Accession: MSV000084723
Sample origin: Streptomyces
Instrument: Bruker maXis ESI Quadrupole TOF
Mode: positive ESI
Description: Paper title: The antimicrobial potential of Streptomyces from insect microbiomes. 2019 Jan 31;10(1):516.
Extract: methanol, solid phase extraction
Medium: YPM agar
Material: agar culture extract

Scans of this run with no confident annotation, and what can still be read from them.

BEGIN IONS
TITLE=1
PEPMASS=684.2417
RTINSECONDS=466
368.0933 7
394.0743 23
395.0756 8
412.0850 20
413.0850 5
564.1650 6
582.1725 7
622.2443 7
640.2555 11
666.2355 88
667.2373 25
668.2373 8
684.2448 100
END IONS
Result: Losses from the precursor: H2O to 666.2355, CO2 to 640.2555. Formula candidates: C38H38NO11+ (94% of fragment height); C26H42N3O18+ (94% of fragment height).

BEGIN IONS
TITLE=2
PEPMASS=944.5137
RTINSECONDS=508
171.1189 19 C13H15+
193.0873 41 C11H13O3+
211.0970 31 C11H15O4+
229.1073 41 C11H17O5+
251.1262 20 C14H19O4+
255.1209 17 C13H19O5+
261.1118 23 C15H17O4+
279.1217 38 C15H19O5+
285.1128 18 C17H17O4+
297.1324 100 C15H21O6+
298.1354 30
303.1220 25 C17H19O5+
315.1429 36 C15H23O7+
321.1328 35 C17H21O6+
END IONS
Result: Tentative composition C47H78NO18+.

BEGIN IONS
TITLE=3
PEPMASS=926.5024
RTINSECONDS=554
151.1134 14 C10H15O+
193.0867 19 C11H13O3+
229.1077 18 C11H17O5+
251.1279 23 C14H19O4+
261.1120 17 C15H17O4+
279.1206 38
297.1327 100 C15H21O6+
298.1367 14
303.1216 13 C17H19O5+
315.1445 39 C15H23O7+
321.1326 29 C17H21O6+
377.2454 14 C26H33O2+
922.0095 28
923.0035 14
END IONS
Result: Tentative composition C47H76NO17+.

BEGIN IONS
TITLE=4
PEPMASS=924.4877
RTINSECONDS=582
157.1025 23 C12H13+
183.1174 22 C14H15+
185.0821 38 C9H13O4+
185.1333 51 C14H17+
193.0871 63 C11H13O3+
211.0974 49 C11H15O4+
229.1068 32 C11H17O5+
267.1741 100 C19H23O+
268.1776 28
297.1330 25 C15H21O6+
303.1229 35 C17H19O5+
313.1638 100 C16H25O6+
337.1794 40 C22H25O3+
689.3652 26 C30H57O17+
END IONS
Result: Likely formula C47H73NO17 ([M+H]+, ion C47H74NO17+).
Structure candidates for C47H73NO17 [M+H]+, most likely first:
Amphotericin B, CC1C=CC=CC=CC=CC=CC=CC=CC(OC2OC(C)C(O)C(N)C2O)CC2OC(O)(CC(O)CC(O)C(O)CCC(O)CC(O)CC(=O)OC(C)C(C)C1O)CC(O)C2C(=O)O: 0.14
AmBiosone, CC1C=CC=CC=CC=CC=CC=CC=CC(OC2OC(C)C(O)C(N)C2O)CC2OC(O)(CC(O)CC(O)CCC(O)C(O)CC(O)CC(=O)OC(C)C(C)C1O)CC(O)C2C(=O)O: 0.12
CC1C=CC=CC=CC=CC=CC=CC=CC(OC2OC(C)C(O)C(N)C2O)CC2OC(O)(CC(O)C(O)CCC(O)CC(O)CC(O)CC(=O)OC(C)C(C)C1O)CC(O)C2C(=O)O: 0.11
none of these: 0.63

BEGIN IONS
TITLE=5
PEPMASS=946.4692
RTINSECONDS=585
643.3452 17
703.3785 11
721.3903 100 C40H58NaO10+
722.3942 36
723.3995 17
739.4020 21
740.4052 13
765.3792 21
783.3898 26
784.3936 19 C40H59NNaO13+ loss of C7H14O4
884.4745 19
928.4636 46 C47H71NNaO16+ loss of H2O
929.4668 20
946.4747 93 precursor
END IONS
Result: Tentatively CC1C=CC=CC=CC=CC=CC=CC=CC(OC2OC(C)C(O)C(N)C2O)CC2OC(O)(CC(O)CC(O)CC(O)CC(O)CC(O)CC(=O)OC(C)C(C)C1O)CC(O)C2C(=O)O or a related isomer (C47H73NO17, [M+Na]+). This ion alone may not settle the call.
